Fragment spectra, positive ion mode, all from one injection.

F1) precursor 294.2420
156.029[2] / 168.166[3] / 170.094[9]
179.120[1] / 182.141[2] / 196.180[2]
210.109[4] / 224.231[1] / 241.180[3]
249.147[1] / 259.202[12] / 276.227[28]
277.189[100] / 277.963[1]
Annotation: Composition C18H32NO2+; not identified further. A better scan would help confirm this. Some main peaks are unassigned, so the spectrum may be mixed. Retention time: 7.6 min.

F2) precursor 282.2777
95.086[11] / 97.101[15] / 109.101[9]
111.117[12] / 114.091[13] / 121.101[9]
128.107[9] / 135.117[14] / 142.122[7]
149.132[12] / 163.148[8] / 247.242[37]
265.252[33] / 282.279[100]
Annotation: Tentatively the lipid FA 18:1 amide (C18H35NO, [M+H]+). Confidence 0.50. Retention time: 6.7 min.
Fragment ions: 282.279 = C18H36NO+ precursor | 265.252 = C18H33O+ loss of NH3 | 247.242 = C18H31+ loss of H2O + NH3 | 149.132 = C11H17+ loss of C7H19NO | 142.122 = C8H16NO+ loss of C10H20 | 135.117 = C10H15+ loss of C8H21NO | 128.107 = C7H14NO+ loss of C11H22 | 121.101 = C9H13+ loss of C9H23NO | 114.091 = C6H12NO+ loss of C12H24 | 111.117 = C8H15+ loss of C10H21NO | 109.101 = C8H13+ loss of C10H23NO | 97.101 = C7H13+ loss of C11H23NO | 95.086 = C7H11+ loss of C11H25NO

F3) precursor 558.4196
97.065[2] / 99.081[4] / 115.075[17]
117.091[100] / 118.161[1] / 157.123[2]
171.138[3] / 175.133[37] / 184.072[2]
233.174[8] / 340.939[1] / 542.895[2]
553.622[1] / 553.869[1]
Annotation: Tentatively PPG (9), CC(O)COC(C)COC(C)COC(C)COC(C)COC(C)COC(C)COC(C)COC(C)CO (C27H56O10, [M+NH4]+). Confidence 0.66. Retention time: 7.4 min.
Fragment ions: 233.174 = C12H25O4+ | 175.133 = C9H19O3+ | 117.091 = C6H13O2+ | 115.075 = C6H11O2+ | 99.081 = C6H11O+
Chance of each structure for C27H56O10 [M+NH4]+: PPG (9), CC(O)COC(C)COC(C)COC(C)COC(C)COC(C)COC(C)COC(C)COC(C)CO (0.66) | other (0.34)

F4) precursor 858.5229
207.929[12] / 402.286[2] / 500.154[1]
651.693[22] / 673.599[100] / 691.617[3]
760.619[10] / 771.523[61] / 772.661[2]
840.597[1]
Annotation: Composition C46H78NNaO10P+; not identified further. A better scan would help confirm this. Some main peaks are unassigned, so the spectrum may be mixed. Retention time: 8.8 min.

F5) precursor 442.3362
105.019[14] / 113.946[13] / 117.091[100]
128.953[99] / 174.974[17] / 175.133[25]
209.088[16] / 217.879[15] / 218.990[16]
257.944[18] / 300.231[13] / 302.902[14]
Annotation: [M+NH4]+ of C21H44O8, probably PPG (7), CC(O)COC(C)COC(C)COC(C)COC(C)COC(C)COC(C)CO. Retention time: 6.1 min.

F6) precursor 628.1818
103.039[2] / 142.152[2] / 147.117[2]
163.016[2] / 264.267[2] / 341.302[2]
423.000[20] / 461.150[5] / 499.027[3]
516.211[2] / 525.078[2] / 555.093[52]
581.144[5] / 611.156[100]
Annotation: Neutral losses: NH3 to 611.156. Retention time: 7.8 min.

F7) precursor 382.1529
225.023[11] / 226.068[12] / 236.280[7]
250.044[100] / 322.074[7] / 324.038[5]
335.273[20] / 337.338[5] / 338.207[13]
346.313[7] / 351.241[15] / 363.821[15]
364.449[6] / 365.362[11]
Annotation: Composition C16H24N5O4S+; not identified further. A better scan would help confirm this. Retention time: 6.1 min.

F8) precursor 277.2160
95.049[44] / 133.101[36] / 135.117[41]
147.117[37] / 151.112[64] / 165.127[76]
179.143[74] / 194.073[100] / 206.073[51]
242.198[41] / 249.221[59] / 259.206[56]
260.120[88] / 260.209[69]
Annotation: Neutral losses: H2O to 259.206, CO to 249.221. Small ions: 165.127 C11H17O+, 151.112 C10H15O+, 147.117 C11H15+, 135.117 C10H15+, 133.101 C10H13+, 95.049 C6H7O+. Retention time: 8.1 min.

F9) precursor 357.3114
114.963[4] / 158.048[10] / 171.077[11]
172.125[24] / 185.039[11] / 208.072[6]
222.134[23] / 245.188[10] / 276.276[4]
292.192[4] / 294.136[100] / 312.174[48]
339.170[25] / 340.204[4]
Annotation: Best ion formula, uncertain: C20H41N2O3+. A better scan would help confirm this. Some main peaks are unassigned, so the spectrum may be mixed. Retention time: 6.9 min.

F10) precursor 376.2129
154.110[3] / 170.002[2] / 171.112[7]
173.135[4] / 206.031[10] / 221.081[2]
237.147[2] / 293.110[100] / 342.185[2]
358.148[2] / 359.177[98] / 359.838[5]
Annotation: Best ion formula, uncertain: C21H31ClN3O+. A better scan would help confirm this. Retention time: 6.7 min.

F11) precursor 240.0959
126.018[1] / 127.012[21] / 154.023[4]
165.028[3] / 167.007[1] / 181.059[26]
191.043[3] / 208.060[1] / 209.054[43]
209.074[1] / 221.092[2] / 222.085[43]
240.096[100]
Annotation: Best ion formula, uncertain: C13H17ClNO+. The selected precursor is its M+2 isotope peak. Retention time: 7.3 min.

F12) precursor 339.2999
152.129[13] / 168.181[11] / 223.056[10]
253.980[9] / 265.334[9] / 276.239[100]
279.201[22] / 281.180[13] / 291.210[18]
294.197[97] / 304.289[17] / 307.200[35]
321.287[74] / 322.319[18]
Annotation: Best ion formula, uncertain: C20H39N2O2+. A better scan would help confirm this. Some main peaks are unassigned, so the spectrum may be mixed. Retention time: 8.6 min.

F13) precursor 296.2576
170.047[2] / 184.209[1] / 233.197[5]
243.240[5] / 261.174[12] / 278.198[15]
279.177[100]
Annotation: Composition C18H34NO2+; not identified further. A better scan would help confirm this. Some main peaks are unassigned, so the spectrum may be mixed. Retention time: 6.9 min.

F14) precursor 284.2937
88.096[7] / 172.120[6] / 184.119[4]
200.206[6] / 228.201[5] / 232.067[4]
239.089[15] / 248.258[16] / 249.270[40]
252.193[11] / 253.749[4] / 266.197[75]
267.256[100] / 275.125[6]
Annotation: Best ion formula, uncertain: C18H38NO+. Retention time: 6.8 min.

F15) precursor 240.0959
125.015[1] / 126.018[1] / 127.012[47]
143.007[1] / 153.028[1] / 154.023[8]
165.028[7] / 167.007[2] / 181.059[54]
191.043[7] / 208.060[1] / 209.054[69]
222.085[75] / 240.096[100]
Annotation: Neutral losses: H2O to 222.085, CH5N to 209.054. Retention time: 8.4 min.

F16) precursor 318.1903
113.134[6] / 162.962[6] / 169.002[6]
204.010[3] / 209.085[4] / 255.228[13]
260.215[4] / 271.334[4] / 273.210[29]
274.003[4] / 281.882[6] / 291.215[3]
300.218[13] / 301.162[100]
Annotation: Best ion formula, uncertain: C15H28NO6+. A better scan would help confirm this. Retention time: 7.5 min.

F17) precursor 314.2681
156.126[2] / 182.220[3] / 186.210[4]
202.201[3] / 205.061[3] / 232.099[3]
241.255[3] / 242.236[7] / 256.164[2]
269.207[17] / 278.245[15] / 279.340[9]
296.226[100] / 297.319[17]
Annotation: Best ion formula, uncertain: C18H36NO3+. Some main peaks are unassigned, so the spectrum may be mixed. Retention time: 8.6 min.

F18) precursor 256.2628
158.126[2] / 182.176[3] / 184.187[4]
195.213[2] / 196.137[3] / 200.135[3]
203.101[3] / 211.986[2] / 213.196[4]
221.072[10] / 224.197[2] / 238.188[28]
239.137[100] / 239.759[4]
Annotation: Best ion formula, uncertain: C16H34NO+. Some main peaks are unassigned, so the spectrum may be mixed. Retention time: 8.4 min.

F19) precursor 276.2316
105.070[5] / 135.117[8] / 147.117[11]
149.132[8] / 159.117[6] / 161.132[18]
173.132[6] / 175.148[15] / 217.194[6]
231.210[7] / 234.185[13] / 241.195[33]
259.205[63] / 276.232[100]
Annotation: Tentatively the lipid FA 18:4 amide (C18H29NO, [M+H]+). Confidence 0.52. Retention time: 7.0 min.
Fragment ions: 276.232 = C18H30NO+ precursor | 259.205 = C18H27O+ loss of NH3 | 241.195 = C18H25+ loss of H2O + NH3 | 234.185 = C15H24NO+ loss of C3H6 | 231.210 = C17H27+ loss of CH3NO | 217.194 = C16H25+ loss of C2H5NO | 175.148 = C13H19+ loss of C5H11NO | 173.132 = C13H17+ loss of C5H13NO | 161.132 = C12H17+ loss of C6H13NO | 159.117 = C12H15+ loss of C6H15NO | 149.132 = C11H17+ loss of C7H13NO | 147.117 = C11H15+ loss of C7H15NO | 135.117 = C10H15+ loss of C8H15NO | 105.070 = C8H9+ loss of C10H21NO

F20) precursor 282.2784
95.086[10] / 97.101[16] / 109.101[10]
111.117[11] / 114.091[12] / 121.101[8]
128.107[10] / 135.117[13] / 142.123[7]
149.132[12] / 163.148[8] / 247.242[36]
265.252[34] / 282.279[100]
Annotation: Tentatively the lipid FA 18:1 amide (C18H35NO, [M+H]+). Confidence 0.53. Retention time: 7.7 min.
Fragment ions: 282.279 = C18H36NO+ precursor | 265.252 = C18H33O+ loss of NH3 | 247.242 = C18H31+ loss of H2O + NH3 | 149.132 = C11H17+ loss of C7H19NO | 142.123 = C8H16NO+ loss of C10H20 | 135.117 = C10H15+ loss of C8H21NO | 128.107 = C7H14NO+ loss of C11H22 | 121.101 = C9H13+ loss of C9H23NO | 114.091 = C6H12NO+ loss of C12H24 | 111.117 = C8H15+ loss of C10H21NO | 109.101 = C8H13+ loss of C10H23NO | 97.101 = C7H13+ loss of C11H23NO | 95.086 = C7H11+ loss of C11H25NO

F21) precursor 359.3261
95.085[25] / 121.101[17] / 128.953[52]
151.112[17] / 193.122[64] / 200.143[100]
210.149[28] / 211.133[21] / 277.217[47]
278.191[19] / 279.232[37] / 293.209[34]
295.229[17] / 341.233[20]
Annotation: Small ions: 151.112 C10H15O+, 121.101 C9H13+, 95.085 C7H11+. Retention time: 8.0 min.

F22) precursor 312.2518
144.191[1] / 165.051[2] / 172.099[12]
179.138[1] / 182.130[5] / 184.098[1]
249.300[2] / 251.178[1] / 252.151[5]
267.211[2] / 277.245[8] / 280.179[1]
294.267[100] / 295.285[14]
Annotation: Composition C18H34NO3+; not identified further. A better scan would help confirm this. Some main peaks are unassigned, so the spectrum may be mixed. Retention time: 6.8 min.

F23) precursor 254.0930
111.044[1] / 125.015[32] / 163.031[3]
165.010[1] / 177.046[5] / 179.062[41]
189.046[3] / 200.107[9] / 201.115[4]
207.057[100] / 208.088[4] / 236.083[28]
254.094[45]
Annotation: Tentatively 2-(2-chlorophenyl)-2-[hydroxy(methyl)amino]cyclohexan-1-one, CN(O)C1(c2ccccc2Cl)CCCCC1=O (C13H16ClNO2, [M+H]+). Confidence 0.56. Retention time: 6.5 min.
Fragment ions: 254.094 = C13H17ClNO2+ precursor | 236.083 = C13H15ClNO+ loss of H2O | 207.057 = C12H12ClO+ loss of CH5NO | 200.107 = C13H14NO+ loss of H3ClO | 179.062 = C11H12Cl+ loss of C2H5NO2 | 177.046 = C11H10Cl+ loss of C2H7NO2 | 125.015 = C7H6Cl+ loss of C6H11NO2
Chance of each structure for C13H16ClNO2 [M+H]+: 2-(2-chlorophenyl)-2-[hydroxy(methyl)amino]cyclohexan-1-one, CN(O)C1(c2ccccc2Cl)CCCCC1=O (0.56) | Cyclohexanone, 2-(2-chlorophenyl)-6-hydroxy-2-(methylamino), CNC1(c2ccccc2Cl)CCCC(O)C1=O (0.14) | other (0.30)

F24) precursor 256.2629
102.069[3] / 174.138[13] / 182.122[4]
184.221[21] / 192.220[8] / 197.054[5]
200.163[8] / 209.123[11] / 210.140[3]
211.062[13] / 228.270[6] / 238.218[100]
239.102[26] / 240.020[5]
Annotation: Best ion formula, uncertain: C16H34NO+. Retention time: 7.1 min.

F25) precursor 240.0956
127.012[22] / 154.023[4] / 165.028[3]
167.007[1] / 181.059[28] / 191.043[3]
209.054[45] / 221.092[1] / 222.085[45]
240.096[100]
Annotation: Composition C13H17ClNO+; not identified further. The selected precursor is its M+2 isotope peak. Retention time: 6.3 min.

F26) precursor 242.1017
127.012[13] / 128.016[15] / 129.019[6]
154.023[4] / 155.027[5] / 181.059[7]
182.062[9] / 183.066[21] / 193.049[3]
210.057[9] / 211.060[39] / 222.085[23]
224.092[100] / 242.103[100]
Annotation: Best ion formula, uncertain: C11H16NO5+. A better scan would help confirm this. Confidence 0.79. Retention time: 6.4 min.
Fragment ions: 242.103 = C11H16NO5+ precursor | 224.092 = C11H14NO4+ loss of H2O | 211.060 = C10H11O5+ loss of CH5N | 183.066 = C9H11O4+ loss of C2H5NO

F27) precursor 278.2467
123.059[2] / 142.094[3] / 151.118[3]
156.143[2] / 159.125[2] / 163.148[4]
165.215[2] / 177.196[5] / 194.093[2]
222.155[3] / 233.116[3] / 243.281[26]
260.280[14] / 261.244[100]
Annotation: Best ion formula, uncertain: C18H32NO+. Confidence 0.56. Retention time: 6.8 min.
Fragment ions: 261.244 = C18H31N+•

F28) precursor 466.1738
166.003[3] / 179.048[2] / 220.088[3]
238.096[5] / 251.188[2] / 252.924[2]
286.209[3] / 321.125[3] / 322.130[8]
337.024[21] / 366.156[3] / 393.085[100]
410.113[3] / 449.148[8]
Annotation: Best ion formula, uncertain: C19H34NO8P2+. Another ion of the same compound would help confirm this. Confidence 0.60. Retention time: 6.3 min.
Fragment ions: 449.148 = C19H31O8P2+ loss of NH3 | 393.085 = C15H23O8P2+ loss of C4H11N | 337.024 = C11H15O8P2+ loss of C8H19N

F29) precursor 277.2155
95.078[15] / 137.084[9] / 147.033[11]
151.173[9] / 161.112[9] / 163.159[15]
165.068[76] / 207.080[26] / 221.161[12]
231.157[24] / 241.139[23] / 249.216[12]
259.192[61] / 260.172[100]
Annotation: Composition C18H29O2+; not identified further. A better scan would help confirm this. Some main peaks are unassigned, so the spectrum may be mixed. Retention time: 7.0 min.

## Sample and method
Organism: Mus musculus
Acquired on: LTQ Orbitrap Velos
Preparation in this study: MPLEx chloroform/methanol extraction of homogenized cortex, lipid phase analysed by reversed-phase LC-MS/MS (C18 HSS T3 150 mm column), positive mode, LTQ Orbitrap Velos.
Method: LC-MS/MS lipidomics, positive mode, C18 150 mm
Extract: MPLEx chloroform/methanol, lipid phase
Treatment: mock (PBS)
Strain: C57BL/6J
Material: brain cortex
Time: 1 days
Project: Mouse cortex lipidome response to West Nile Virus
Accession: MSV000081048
